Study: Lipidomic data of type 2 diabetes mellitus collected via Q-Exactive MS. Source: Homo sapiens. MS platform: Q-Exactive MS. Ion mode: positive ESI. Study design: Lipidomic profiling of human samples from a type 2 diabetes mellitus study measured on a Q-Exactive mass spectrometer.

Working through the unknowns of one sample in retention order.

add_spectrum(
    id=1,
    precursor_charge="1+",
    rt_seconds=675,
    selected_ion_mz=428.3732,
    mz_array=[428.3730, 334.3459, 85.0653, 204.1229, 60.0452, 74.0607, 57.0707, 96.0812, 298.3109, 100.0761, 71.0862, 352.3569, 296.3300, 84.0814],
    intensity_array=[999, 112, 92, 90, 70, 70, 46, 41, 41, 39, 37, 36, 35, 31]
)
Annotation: Ion formula C25H50NO4+; adduct and structure open. Confidence 0.95.
Fragment ions: 57.0707 C4H9+ | 60.0452 C2H6NO+ | 71.0862 C5H11+ | 74.0607 C3H8NO+ | 84.0814 C5H10N+ | 85.0653 C5H9O+ | 96.0812 C6H10N+ | 100.0761 C5H10NO+ | 204.1229 C9H18NO4+ | 298.3109 C19H40NO+ | 428.3730 precursor

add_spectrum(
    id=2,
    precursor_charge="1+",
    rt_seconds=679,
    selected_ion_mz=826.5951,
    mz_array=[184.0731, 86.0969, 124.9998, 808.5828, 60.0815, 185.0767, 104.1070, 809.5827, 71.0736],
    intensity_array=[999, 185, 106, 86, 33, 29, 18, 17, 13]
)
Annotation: C46H85NO9P+; most likely C46H84NO9P as [M+H]+. No structure assigned. Class: Glycerophospholipids. Confidence 0.87.
Fragment ions: 86.0969 C5H12N+ | 124.9998 C2H6O4P+ | 184.0731 C5H15NO4P+

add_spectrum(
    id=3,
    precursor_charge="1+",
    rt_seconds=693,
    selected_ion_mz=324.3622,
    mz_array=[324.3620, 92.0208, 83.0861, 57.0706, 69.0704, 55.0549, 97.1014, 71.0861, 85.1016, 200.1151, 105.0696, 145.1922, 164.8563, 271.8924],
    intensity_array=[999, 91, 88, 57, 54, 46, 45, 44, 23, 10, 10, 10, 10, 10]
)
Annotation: Ion formula C22H46N+; adduct and structure open. Confidence 1.00.
Fragment ions: 55.0549 C4H7+ | 57.0706 C4H9+ | 69.0704 C5H9+ | 71.0861 C5H11+ | 83.0861 C6H11+ | 85.1016 C6H13+ | 97.1014 C7H13+ | 324.3620 precursor

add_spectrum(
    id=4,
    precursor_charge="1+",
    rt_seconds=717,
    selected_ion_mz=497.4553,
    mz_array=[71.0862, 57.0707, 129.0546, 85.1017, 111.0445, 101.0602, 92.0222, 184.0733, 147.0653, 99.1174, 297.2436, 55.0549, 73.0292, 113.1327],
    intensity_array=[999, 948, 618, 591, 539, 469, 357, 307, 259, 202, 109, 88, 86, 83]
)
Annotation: Fragments with one fitting formula: 129.0546 C6H9O3+, 113.1327 C8H17+, 111.0445 C6H7O2+, 101.0602 C5H9O2+, 99.1174 C7H15+, 85.1017 C6H13+, 71.0862 C5H11+, 55.0549 C4H7+. No confident formula. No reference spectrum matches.

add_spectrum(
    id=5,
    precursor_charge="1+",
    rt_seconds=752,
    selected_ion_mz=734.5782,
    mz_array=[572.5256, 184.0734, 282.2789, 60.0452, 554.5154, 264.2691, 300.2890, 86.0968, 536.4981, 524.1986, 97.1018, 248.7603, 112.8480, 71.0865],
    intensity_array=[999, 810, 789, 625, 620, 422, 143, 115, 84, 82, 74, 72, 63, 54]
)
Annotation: Neutral losses: C6H12O6 to 554.5154. Fragments with one fitting formula: 97.1018 C7H13+, 86.0968 C5H12N+. No confident formula. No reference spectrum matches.

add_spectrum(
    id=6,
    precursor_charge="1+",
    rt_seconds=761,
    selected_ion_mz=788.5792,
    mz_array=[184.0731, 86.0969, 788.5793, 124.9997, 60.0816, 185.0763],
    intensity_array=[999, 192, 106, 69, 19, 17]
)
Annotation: Ion formula probably C43H83NO9P+.
Fragment ions: 86.0969 C5H12N+ | 124.9997 C2H6O4P+ | 184.0731 C5H15NO4P+ | 788.5793 precursor

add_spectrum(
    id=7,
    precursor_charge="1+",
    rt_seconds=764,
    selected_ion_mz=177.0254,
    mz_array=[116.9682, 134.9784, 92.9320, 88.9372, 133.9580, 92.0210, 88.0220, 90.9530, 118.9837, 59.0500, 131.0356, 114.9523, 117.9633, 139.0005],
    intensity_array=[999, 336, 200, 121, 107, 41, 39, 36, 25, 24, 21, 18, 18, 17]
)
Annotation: Reads as inorganic or metal-containing ion. Confidence 0.80.

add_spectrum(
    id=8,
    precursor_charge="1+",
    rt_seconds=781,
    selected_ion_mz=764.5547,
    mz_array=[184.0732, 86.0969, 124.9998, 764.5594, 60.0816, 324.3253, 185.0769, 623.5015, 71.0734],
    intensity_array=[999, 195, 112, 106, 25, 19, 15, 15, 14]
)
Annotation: Likely the lipid PC O-36:6 (C44H78NO7P, [M+H]+). Confidence 0.89.
Fragment ions: 86.0969 C5H12N+ | 124.9998 C2H6O4P+ | 184.0732 C5H15NO4P+ | 764.5594 precursor

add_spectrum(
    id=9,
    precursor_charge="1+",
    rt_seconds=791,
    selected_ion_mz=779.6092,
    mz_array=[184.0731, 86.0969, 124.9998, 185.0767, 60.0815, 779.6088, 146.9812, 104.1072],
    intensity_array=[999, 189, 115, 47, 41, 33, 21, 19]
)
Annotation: A weak lead: SM 40:5;O2, C45H83N2O6P, [M+H]+. Confidence 0.65.
Fragment ions: 60.0815 C3H10N+ | 86.0969 C5H12N+ | 124.9998 C2H6O4P+ | 184.0731 C5H15NO4P+ | 779.6088 precursor

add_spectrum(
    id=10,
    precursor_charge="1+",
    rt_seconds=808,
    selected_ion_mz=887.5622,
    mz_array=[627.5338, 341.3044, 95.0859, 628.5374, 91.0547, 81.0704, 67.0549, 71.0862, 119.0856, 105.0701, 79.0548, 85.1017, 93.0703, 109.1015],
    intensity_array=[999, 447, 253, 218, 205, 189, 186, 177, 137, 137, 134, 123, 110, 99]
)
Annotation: Ion formula probably C47H84O13P+.

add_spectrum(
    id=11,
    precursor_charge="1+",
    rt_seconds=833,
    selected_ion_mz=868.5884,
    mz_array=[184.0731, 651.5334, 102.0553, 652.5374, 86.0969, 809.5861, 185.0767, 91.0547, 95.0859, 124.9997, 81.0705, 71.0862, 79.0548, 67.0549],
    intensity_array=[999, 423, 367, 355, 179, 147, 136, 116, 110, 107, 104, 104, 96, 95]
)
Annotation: Fragments with one fitting formula: 102.0553 C4H8NO2+, 95.0859 C7H11+, 91.0547 C7H7+, 86.0969 C5H12N+, 81.0705 C6H9+, 79.0548 C6H7+, 71.0862 C5H11+, 67.0549 C5H7+. No confident formula. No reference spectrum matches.

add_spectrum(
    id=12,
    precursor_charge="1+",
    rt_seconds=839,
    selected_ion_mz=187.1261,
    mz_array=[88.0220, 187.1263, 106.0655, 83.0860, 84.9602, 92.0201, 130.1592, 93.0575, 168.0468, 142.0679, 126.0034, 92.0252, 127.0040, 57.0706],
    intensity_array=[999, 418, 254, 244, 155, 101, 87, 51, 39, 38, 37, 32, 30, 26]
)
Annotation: [M+H]+ of C9H18N2S; a weak lead is 3-cyclohexyl-1,1-dimethylthiourea, CN(C)C(=S)NC1CCCCC1 or something close to it. Confidence 0.52.
Fragment ions: 83.0860 C6H11+ | 88.0220 C3H6NS+ (loss of C6H13N) | 187.1263 precursor
Chance of each structure for C9H18N2S [M+H]+: 3-cyclohexyl-1,1-dimethylthiourea, CN(C)C(=S)NC1CCCCC1: 36% | something else: 64%

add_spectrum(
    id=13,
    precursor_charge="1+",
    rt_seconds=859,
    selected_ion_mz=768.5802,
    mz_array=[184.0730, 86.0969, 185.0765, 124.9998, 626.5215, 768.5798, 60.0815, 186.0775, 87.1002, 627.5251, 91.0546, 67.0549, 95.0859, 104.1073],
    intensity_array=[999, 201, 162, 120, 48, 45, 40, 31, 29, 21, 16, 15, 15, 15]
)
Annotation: Ion formula probably C44H81NO7P+. The selected precursor is its M+2 isotope peak. Confidence 0.84.

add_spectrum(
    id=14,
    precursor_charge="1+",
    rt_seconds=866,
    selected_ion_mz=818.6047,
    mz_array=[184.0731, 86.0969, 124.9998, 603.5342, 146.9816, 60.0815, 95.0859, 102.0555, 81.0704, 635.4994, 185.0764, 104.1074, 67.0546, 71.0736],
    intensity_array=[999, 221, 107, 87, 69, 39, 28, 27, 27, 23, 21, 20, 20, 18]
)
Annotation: C48H85NO7P+; most likely C48H84NO7P as [M+H]+. No structure assigned. Class: Glycerophospholipids. Confidence 0.89.
Fragment ions: 86.0969 C5H12N+ | 124.9998 C2H6O4P+ | 184.0731 C5H15NO4P+

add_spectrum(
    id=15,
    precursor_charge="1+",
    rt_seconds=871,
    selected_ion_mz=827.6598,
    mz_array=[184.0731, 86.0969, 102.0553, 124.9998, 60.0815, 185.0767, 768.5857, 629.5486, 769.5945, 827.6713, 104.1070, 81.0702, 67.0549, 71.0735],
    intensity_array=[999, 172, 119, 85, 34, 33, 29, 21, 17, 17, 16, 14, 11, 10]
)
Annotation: Fragments with one fitting formula: 102.0553 C4H8NO2+, 86.0969 C5H12N+. No confident formula. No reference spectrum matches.

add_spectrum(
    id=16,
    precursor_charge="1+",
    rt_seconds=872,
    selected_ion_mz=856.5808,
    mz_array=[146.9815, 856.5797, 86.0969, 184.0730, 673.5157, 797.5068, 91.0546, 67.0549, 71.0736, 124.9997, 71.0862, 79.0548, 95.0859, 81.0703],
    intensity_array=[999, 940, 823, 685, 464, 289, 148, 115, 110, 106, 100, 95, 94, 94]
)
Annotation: Fragments with one fitting formula: 95.0859 C7H11+, 91.0546 C7H7+, 86.0969 C5H12N+, 81.0703 C6H9+, 79.0548 C6H7+, 71.0862 C5H11+, 67.0549 C5H7+. No confident formula. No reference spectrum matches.

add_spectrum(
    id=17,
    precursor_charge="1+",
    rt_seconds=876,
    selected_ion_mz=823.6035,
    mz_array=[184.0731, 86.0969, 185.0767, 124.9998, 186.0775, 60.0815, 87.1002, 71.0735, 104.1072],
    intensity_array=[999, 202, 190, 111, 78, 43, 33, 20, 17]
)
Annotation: Ion formula probably C47H85NO8P+.

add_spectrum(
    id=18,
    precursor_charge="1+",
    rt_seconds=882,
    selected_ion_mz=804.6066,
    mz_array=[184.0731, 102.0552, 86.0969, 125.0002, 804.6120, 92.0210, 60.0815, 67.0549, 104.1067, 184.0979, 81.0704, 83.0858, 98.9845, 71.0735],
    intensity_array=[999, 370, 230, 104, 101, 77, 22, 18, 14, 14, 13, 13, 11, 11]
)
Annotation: C44H87NO9P+; most likely C44H86NO9P as [M+H]+. No structure assigned. Class: Glycerophospholipids. Confidence 0.72.
Fragment ions: 86.0969 C5H12N+ | 102.0552 C4H8NO2+ | 125.0002 C2H6O4P+ | 184.0731 C5H15NO4P+ | 804.6120 precursor

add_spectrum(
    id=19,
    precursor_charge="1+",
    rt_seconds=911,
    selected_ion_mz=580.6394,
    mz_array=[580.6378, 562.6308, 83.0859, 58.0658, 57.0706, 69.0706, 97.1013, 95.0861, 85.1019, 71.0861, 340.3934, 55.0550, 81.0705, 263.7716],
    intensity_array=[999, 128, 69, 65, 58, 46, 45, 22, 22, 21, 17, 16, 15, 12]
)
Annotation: C39H82NO+; most likely C39H81NO as [M+H]+. No structure assigned. Confidence 0.71.
Fragment ions: 55.0550 C4H7+ | 57.0706 C4H9+ | 58.0658 C3H8N+ | 69.0706 C5H9+ | 71.0861 C5H11+ | 81.0705 C6H9+ | 83.0859 C6H11+ | 85.1019 C6H13+ | 95.0861 C7H11+ | 97.1013 C7H13+ | 562.6308 C39H80N+ (loss of H2O) | 580.6378 precursor

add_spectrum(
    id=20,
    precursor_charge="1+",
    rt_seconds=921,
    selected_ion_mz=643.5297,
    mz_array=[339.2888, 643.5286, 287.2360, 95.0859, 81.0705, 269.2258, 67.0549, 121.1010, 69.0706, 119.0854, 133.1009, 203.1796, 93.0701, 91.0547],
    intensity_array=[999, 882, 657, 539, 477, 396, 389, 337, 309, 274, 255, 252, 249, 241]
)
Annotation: Ion formula probably C41H71O5+. Class: Glycerolipids. Confidence 0.76.
Fragment ions: 67.0549 C5H7+ | 69.0706 C5H9+ | 81.0705 C6H9+ | 91.0547 C7H7+ | 93.0701 C7H9+ | 95.0859 C7H11+ | 119.0854 C9H11+ | 121.1010 C9H13+ | 133.1009 C10H13+ | 203.1796 C15H23+ | 643.5286 precursor

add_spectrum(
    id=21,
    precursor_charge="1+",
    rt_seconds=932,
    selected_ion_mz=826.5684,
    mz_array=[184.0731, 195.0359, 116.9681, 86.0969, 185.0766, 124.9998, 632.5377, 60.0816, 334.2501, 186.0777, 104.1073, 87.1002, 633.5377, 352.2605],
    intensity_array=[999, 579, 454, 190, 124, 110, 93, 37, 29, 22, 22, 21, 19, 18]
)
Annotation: Ion formula probably C47H82NNaO7P+. Another ion of the same compound would help confirm this. Confidence 0.63.
Fragment ions: 86.0969 C5H12N+

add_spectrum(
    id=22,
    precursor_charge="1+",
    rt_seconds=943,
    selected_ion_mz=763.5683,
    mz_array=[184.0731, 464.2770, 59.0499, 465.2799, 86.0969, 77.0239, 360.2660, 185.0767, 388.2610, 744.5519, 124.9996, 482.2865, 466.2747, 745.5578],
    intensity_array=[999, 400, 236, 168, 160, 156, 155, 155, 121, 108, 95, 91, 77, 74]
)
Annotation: Ion formula probably C41H81NO9P+. The selected precursor is its M+1 isotope peak. Confidence 0.89.

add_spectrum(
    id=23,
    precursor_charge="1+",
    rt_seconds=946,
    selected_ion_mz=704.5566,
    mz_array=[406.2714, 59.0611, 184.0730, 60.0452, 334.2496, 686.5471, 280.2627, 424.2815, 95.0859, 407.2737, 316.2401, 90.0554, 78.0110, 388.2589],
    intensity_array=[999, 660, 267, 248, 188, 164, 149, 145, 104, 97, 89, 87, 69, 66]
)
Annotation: Ion formula probably C39H79NO7P+. A better scan would help confirm this.

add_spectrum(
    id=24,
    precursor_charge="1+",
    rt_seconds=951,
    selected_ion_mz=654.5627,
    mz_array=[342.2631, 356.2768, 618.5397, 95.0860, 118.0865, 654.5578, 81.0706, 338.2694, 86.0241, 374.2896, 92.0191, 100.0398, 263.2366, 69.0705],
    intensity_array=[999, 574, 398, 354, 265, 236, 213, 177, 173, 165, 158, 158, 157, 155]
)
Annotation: Fragments with one fitting formula: 118.0865 C5H12NO2+, 100.0398 C4H6NO2+, 95.0860 C7H11+, 86.0241 C3H4NO2+, 81.0706 C6H9+, 69.0705 C5H9+. No confident formula. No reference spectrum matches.

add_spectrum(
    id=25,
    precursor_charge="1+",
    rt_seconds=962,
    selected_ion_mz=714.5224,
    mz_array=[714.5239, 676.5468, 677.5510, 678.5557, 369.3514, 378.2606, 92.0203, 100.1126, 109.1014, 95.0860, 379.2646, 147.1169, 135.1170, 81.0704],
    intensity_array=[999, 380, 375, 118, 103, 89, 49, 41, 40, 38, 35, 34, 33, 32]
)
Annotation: Fragments with one fitting formula: 147.1169 C11H15+, 135.1170 C10H15+, 109.1014 C8H13+, 100.1126 C6H14N+, 95.0860 C7H11+, 81.0704 C6H9+. No confident formula. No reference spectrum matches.

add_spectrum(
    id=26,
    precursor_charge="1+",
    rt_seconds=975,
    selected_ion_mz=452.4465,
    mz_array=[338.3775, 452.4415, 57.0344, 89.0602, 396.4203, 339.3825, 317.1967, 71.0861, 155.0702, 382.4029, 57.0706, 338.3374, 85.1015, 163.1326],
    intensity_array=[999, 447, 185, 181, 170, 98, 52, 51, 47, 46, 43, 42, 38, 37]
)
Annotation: Ion formula probably C29H58NO2+.

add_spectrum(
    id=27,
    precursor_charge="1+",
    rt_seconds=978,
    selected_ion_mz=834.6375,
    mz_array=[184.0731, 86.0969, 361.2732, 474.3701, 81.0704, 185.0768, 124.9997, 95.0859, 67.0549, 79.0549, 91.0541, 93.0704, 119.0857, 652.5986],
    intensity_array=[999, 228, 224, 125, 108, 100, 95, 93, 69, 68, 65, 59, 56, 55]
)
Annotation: C49H89NO7P+; most likely C49H88NO7P as [M+H]+. No structure assigned. Confidence 0.80.
Fragment ions: 67.0549 C5H7+ | 79.0549 C6H7+ | 81.0704 C6H9+ | 86.0969 C5H12N+ | 91.0541 C7H7+ | 93.0704 C7H9+ | 95.0859 C7H11+ | 119.0857 C9H11+ | 124.9997 C2H6O4P+ | 184.0731 C5H15NO4P+ | 474.3701 C30H50O4+•

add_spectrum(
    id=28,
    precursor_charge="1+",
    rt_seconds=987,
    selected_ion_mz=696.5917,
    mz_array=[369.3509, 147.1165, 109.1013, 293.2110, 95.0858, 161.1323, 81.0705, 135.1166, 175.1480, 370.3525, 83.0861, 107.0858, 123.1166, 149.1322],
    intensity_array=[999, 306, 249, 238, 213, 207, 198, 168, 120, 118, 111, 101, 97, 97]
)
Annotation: C45H78NO4+; most likely C45H74O4 as [M+NH4]+. No structure assigned. Class: Steroids and steroid derivatives. Confidence 0.87.
Fragment ions: 81.0705 C6H9+ | 83.0861 C6H11+ | 95.0858 C7H11+ | 107.0858 C8H11+ | 109.1013 C8H13+ | 123.1166 C9H15+ | 135.1166 C10H15+ | 147.1165 C11H15+ | 149.1322 C11H17+ | 161.1323 C12H17+ | 175.1480 C13H19+ | 293.2110 C18H29O3+

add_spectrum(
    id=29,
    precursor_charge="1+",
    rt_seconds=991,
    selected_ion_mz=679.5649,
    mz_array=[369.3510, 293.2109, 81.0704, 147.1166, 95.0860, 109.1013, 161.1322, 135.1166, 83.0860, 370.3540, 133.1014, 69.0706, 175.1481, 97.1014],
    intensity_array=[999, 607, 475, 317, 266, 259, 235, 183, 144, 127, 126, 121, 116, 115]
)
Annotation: Ion formula probably C45H75O4+. Confidence 0.54.
Fragment ions: 69.0706 C5H9+ | 81.0704 C6H9+ | 83.0860 C6H11+ | 95.0860 C7H11+ | 97.1014 C7H13+ | 109.1013 C8H13+ | 133.1014 C10H13+ | 135.1166 C10H15+ | 147.1166 C11H15+ | 161.1322 C12H17+ | 175.1481 C13H19+
